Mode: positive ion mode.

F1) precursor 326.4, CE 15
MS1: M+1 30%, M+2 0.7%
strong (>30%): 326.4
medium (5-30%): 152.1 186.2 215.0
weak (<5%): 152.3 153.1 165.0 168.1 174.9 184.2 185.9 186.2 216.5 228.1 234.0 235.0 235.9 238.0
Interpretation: Ion formula probably C22H48N+. The call may need more than this one scan. tR 687 s.

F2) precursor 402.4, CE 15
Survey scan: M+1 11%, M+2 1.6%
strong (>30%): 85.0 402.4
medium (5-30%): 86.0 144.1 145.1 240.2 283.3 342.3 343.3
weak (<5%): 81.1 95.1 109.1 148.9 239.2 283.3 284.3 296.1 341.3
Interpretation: Ion formula C23H48NO4+; adduct and structure open. A better scan would help confirm this. tR 678 s.

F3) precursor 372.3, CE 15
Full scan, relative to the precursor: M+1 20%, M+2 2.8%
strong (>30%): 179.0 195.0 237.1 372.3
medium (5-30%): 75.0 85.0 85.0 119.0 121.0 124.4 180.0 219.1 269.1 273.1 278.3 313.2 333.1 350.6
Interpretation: Ion formula probably C21H42NO4+. The call may need more than this one scan. tR 690 s.

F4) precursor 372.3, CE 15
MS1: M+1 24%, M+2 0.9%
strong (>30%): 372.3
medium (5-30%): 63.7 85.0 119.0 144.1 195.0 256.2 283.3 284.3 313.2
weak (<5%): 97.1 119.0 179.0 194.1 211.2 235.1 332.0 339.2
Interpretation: Ion formula probably C21H42NO4+. The call may need more than this one scan. tR 679 s.

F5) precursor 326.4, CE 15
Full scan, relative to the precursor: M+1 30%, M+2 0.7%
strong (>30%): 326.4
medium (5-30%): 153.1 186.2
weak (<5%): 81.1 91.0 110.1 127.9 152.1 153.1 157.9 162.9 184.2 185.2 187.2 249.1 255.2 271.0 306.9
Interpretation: Ion formula probably C22H48N+. The call may need more than this one scan. tR 686 s.

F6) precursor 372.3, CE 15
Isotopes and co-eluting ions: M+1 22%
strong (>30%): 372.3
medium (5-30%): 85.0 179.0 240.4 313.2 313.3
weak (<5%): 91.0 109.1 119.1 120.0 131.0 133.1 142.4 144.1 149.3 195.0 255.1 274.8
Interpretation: Ion formula probably C21H42NO4+. The call may need more than this one scan. tR 673 s.

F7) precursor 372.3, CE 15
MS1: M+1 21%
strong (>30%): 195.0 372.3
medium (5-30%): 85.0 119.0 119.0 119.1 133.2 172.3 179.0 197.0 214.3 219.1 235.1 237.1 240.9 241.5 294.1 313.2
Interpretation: Ion formula probably C21H42NO4+. The call may need more than this one scan. tR 692 s.

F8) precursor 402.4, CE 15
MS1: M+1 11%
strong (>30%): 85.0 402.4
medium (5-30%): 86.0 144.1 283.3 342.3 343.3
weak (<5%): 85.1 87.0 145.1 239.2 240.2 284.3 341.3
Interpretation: Ion formula C23H48NO4+; adduct and structure open. A better scan would help confirm this. tR 673 s.

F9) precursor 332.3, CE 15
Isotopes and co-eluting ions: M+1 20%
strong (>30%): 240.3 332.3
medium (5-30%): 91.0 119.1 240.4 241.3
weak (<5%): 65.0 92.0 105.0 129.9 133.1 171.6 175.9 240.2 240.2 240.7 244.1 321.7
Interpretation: Benzyl-dimethyl-tetradecylammonium, CCCCCCCCCCCCCC[N+](C)(C)Cc1ccccc1 or a close isomer (C23H42N, [M]+). Class: Benzene and substituted derivatives. A better scan would help confirm this. tR 673 s.
Possible structures for C23H42N [M]+ (probability): Benzyl-dimethyl-tetradecylammonium, CCCCCCCCCCCCCC[N+](C)(C)Cc1ccccc1 0.90; other 0.10

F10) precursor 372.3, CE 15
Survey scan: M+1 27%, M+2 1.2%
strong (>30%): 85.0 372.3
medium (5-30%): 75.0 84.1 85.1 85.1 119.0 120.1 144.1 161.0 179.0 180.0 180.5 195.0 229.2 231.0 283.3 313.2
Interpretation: Ion formula probably C21H42NO4+. The call may need more than this one scan. tR 688 s.

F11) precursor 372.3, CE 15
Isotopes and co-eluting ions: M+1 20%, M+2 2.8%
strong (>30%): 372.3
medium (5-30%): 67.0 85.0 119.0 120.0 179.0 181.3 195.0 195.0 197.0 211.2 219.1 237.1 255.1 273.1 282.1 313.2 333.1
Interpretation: Ion formula probably C21H42NO4+. The call may need more than this one scan. tR 690 s.

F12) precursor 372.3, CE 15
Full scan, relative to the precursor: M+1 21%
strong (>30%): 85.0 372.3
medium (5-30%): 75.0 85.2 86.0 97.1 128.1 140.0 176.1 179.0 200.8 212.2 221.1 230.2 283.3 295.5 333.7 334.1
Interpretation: Ion formula probably C21H42NO4+. The call may need more than this one scan. tR 692 s.

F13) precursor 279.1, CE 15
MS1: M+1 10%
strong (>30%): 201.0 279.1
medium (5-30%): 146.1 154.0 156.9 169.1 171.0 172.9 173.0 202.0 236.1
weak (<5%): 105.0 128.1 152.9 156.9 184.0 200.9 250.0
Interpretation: Ion formula C18H16OP+; adduct and structure open. A better scan would help confirm this. tR 684 s.

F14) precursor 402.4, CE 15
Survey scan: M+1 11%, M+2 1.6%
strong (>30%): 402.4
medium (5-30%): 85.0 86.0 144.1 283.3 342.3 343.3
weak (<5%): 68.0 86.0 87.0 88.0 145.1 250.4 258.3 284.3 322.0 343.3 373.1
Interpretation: Ion formula C23H48NO4+; adduct and structure open. A better scan would help confirm this. tR 679 s.

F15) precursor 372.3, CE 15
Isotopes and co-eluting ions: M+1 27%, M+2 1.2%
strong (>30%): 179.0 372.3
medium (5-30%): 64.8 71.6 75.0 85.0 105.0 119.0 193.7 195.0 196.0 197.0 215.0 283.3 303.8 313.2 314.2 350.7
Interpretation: Ion formula probably C21H42NO4+. The call may need more than this one scan. tR 688 s.

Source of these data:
Acquired on: Waters SYNAPT G2-S
